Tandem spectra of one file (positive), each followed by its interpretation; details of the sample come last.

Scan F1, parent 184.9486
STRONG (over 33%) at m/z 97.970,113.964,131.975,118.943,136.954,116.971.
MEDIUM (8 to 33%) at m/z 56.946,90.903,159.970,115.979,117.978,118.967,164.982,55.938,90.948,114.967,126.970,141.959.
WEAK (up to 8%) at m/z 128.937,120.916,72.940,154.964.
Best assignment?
Reads as inorganic or metal-containing ion. Confidence 0.80. Observed at 13.5 min.

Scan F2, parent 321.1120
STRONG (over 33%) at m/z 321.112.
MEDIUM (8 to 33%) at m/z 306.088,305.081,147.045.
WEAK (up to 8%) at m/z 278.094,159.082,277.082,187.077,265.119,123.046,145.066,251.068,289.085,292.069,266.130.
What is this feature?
Best ion formula, uncertain: C20H17O4+. This scan alone may not settle the call. Observed at 5.7 min.

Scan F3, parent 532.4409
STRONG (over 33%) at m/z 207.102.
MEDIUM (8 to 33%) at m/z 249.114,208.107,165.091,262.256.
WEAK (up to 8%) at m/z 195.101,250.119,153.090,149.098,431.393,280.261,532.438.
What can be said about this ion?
Ranked ion formulas (unconfirmed): C30H62NO4S+ 0.18. Observed at 11.0 min.

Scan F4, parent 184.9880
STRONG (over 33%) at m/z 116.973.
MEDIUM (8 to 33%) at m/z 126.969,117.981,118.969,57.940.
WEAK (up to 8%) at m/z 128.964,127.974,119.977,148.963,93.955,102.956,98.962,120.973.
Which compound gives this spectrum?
Reads as inorganic or metal-containing ion. Confidence 0.80. Observed at 11.8 min.

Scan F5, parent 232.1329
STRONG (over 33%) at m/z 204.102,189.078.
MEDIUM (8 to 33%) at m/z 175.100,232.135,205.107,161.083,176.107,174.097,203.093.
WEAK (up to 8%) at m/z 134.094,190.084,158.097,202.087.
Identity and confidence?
Ion C14H18NO2+, likely [M+H]+ of C14H17NO2; structure open. Confidence 0.71. Observed at 5.3 min.
Possible structures for C14H17NO2 [M+H]+ (probability): 6-ethoxy-2,2,4-trimethylquinolin-8-one, CCOC1=CC(=O)C2=NC(C)(C)C=C(C)C2=C1: 0.17; not listed: 0.83
Peak assignments: m/z 232.135 C14H18NO2+ (precursor); m/z 204.102 C12H14NO2+ loss of C2H4; m/z 202.087 C12H12NO2+ loss of C2H6; m/z 189.078 C11H11NO2+•; m/z 176.107 C11H14NO+ loss of C3H4O; m/z 175.100 C11H13NO+•; m/z 161.083 C10H11NO+•; m/z 158.097 C11H12N+ loss of C3H6O2

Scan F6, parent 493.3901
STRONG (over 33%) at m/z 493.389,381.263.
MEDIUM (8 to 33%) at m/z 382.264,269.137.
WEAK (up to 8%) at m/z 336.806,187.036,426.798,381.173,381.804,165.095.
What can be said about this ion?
Ranked ion formulas (unconfirmed): C30H53O5+ 0.20. Observed at 11.0 min.

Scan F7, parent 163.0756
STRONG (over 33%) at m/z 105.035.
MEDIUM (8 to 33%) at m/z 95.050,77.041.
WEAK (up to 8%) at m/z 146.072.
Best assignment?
Ion formula C10H11O2+; adduct and structure open. May be an in-source fragment. Some main peaks are unassigned, so the spectrum may be mixed. Observed at 7.2 min.

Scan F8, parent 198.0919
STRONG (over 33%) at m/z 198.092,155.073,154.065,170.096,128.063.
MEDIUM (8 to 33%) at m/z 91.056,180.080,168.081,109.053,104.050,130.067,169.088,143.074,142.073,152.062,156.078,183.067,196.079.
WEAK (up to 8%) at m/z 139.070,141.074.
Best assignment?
Ion C13H12NO+, likely [M+H]+ of C13H11NO; structure open. This scan alone may not settle the call. Confidence 0.89. Observed at 5.6 min.
Peak assignments: m/z 198.092 C13H12NO+ (precursor); m/z 180.080 C13H10N+ loss of H2O; m/z 169.088 C12H11N+•; m/z 168.081 C12H10N+ loss of CH2O; m/z 155.073 C11H9N+•; m/z 154.065 C11H8N+ loss of C2H4O; m/z 152.062 C12H8+•; m/z 143.074 C10H9N+•; m/z 128.063 C10H8+•; m/z 109.053 C6H7NO+•; m/z 104.050 C7H6N+ loss of C6H6O

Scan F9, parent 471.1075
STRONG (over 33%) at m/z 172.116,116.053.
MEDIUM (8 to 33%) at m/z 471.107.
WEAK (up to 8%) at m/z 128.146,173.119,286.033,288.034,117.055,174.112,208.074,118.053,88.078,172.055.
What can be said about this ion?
Ranked ion formulas (unconfirmed): C19H23N2O10S+ 0.55. Top candidate: [M+H]+ of C19H22N2O10S. If C19H23N2O10S+: main product ions: 288.034 C14H10NO4S+, 172.116 C9H18NS+, 116.053 C5H10NS+. Observed at 9.4 min.

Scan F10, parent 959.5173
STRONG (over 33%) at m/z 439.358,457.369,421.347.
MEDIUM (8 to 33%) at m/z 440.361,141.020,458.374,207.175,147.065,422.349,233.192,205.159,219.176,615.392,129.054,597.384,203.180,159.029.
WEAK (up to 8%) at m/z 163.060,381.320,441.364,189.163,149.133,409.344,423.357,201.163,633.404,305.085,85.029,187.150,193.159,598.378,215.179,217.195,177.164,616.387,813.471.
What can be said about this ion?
[M+H]+ of C48H78O19; a weak lead is CC1OC(OC2C(OC3C(OC4CCC5(C)C(CCC6(C)C5CC=C5C7CC(C)(CO)CC(O)C7(C)CCC56C)C4(C)CO)OC(C(=O)O)C(O)C3O)OC(CO)C(O)C2O)C(O)C(O)C1O or something close to it. Confidence 0.53. Observed at 5.0 min.
Possible structures for C48H78O19 [M+H]+ (probability): CC1OC(OC2C(OC3C(OC4CCC5(C)C(CCC6(C)C5CC=C5C7CC(C)(CO)CC(O)C7(C)CCC56C)C4(C)CO)OC(C(=O)O)C(O)C3O)OC(CO)C(O)C2O)C(O)C(O)C1O: 0.26; soyasaponin A3, CC1OC(OC2C(OC3C(OC4CCC5(C)C(CCC6(C)C5CC=C5C7CC(C)(C)C(O)C(O)C7(C)CCC56C)C4(C)CO)OC(C(=O)O)C(O)C3O)OC(CO)C(O)C2O)C(O)C(O)C1O: 0.11; CC1OC(OC2C(OC3C(OC4CCC5(C)C(CCC6(C)C5CC=C5C7CC(C)(CO)C(C)C(O)C7(C)CCC56C)C4CO)OC(C(=O)O)C(O)C3O)OC(CO)C(O)C2O)C(O)C(O)C1O: 0.05; not listed: 0.58
Peak assignments: m/z 633.404 C36H57O9+; m/z 615.392 C36H55O8+; m/z 597.384 C29H57O12+; m/z 457.369 C30H49O3+; m/z 439.358 C30H47O2+; m/z 421.347 C30H45O+; m/z 217.195 C16H25+; m/z 207.175 C14H23O+; m/z 205.159 C14H21O+; m/z 203.180 C15H23+; m/z 193.159 C13H21O+; m/z 177.164 C13H21+; m/z 163.060 C6H11O5+; m/z 159.029 C6H7O5+; m/z 149.133 C11H17+; m/z 147.065 C6H11O4+; m/z 129.054 C6H9O3+; m/z 85.029 C4H5O2+

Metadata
Source given for the study: food metagenome
Instrument: maXis
Method: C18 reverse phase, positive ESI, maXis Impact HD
Extract: ethanol-water
Material: food
Dataset: GFOP - Food - Plate1-26;28
